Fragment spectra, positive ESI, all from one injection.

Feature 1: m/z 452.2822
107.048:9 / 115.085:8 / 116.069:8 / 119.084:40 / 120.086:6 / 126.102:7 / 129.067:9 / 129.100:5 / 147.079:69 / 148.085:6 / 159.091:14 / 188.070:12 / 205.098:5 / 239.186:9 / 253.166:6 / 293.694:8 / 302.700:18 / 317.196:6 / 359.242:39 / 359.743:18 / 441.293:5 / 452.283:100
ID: Small ions: 116.069 C5H10NO2+, 115.085 C5H11N2O+. RT = 426 s

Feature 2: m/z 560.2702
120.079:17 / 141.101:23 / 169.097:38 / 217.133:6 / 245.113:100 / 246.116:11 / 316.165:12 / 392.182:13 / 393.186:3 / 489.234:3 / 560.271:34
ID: Likely CC(N)C(=O)N1CCCC1C(=O)NC(Cc1ccccc1)C(=O)N1CCCC1C(=O)NC(CCC(=O)O)C(=O)O or a close isomer (C27H37N5O8, [M+H]+). Confidence 0.76. RT = 253 s.
Fragment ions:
120.079 C8H10N+
141.101 C7H13N2O+
169.097 C8H13N2O2+
217.133 C13H17N2O+
560.271 C27H38N5O8+ precursor
Possible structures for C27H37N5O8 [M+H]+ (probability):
CC(N)C(=O)N1CCCC1C(=O)NC(Cc1ccccc1)C(=O)N1CCCC1C(=O)NC(CCC(=O)O)C(=O)O (0.76)
something else (0.24)

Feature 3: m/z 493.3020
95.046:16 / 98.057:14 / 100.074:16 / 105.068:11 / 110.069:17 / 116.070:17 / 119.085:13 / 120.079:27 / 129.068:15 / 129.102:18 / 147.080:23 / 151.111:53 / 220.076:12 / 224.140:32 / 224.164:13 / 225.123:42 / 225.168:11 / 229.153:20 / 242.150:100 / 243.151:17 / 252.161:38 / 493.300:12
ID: [M+H]+ of C25H40N4O6; a weak lead is Glidobactin F, CCCCCC=CC=CC(=O)NC(C(=O)NC1CC(O)CCNC(=O)C=CC(C)NC1=O)C(C)O or something close to it. Likely class: Carboxylic acids and derivatives. Confidence 0.55. RT = 421 s.
Fragment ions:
100.074 C5H10NO+
105.068 C8H9+
110.069 C5H8N3+
116.070 C5H10NO2+
119.085 C9H11+
120.079 C8H10N+
129.068 C10H9+
129.102 C6H13N2O+
147.080 C10H11O+
151.111 C10H15O+
220.076 C15H10NO+
224.140 C16H18N+
224.164 C13H22NO2+
225.168 C11H21N4O+
229.153 C11H21N2O3+
493.300 C25H41N4O6+ precursor
Possible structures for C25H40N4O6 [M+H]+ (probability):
Glidobactin F, CCCCCC=CC=CC(=O)NC(C(=O)NC1CC(O)CCNC(=O)C=CC(C)NC1=O)C(C)O (0.55)
something else (0.45)

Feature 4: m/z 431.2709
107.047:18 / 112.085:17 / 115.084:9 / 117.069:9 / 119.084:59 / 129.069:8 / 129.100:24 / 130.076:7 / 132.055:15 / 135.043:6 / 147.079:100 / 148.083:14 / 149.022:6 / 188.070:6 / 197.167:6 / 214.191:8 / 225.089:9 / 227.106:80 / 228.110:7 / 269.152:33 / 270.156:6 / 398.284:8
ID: Small ions: 115.084 C5H11N2O+. RT = 435 s

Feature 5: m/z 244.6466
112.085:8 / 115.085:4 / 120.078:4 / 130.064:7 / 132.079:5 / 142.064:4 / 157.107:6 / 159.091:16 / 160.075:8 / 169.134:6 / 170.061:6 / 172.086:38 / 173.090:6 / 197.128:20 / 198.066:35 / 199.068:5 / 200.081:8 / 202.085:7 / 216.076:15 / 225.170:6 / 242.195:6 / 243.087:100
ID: Not annotated. RT = 301 s

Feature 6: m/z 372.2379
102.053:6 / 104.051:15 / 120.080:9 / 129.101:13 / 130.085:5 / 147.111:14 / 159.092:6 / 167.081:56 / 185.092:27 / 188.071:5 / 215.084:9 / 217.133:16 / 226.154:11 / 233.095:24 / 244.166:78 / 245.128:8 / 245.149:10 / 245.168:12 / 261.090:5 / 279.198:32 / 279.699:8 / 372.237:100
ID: Small ions: 102.053 C4H8NO2+. RT = 256 s

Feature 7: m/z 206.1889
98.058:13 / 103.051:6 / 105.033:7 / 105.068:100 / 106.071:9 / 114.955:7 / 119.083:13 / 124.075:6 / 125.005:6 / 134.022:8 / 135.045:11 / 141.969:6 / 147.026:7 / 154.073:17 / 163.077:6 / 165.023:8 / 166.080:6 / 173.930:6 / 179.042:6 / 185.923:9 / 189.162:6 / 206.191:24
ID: Tentative composition C14H24N+. Likely class: Benzene and substituted derivatives. Confidence 0.83. RT = 438 s.
Fragment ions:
105.068 C8H9+
119.083 C9H11+
189.162 C14H21+

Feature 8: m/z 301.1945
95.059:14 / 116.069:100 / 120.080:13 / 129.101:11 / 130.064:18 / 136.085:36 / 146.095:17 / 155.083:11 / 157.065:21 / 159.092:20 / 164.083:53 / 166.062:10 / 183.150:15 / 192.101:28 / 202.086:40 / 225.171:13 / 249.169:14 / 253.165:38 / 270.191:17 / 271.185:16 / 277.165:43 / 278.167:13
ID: Precursor loses CH2O to 271.185. Small ions: 116.069 C5H10NO2+. RT = 318 s

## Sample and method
Source: Photorhabdus
Mass spectrometer: impact
Study design: UPLC-HRMS screen of 30 entomopathogenic bacterial strains of the genera Xenorhabdus and Photorhabdus. Culture extracts of each strain were measured alongside blanks and medium controls to compare their metabolite profiles.
Preparation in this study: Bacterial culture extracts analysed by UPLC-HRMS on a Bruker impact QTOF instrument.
Dataset: Xenorhabdus Photorhabdus GoetheUni
Accession: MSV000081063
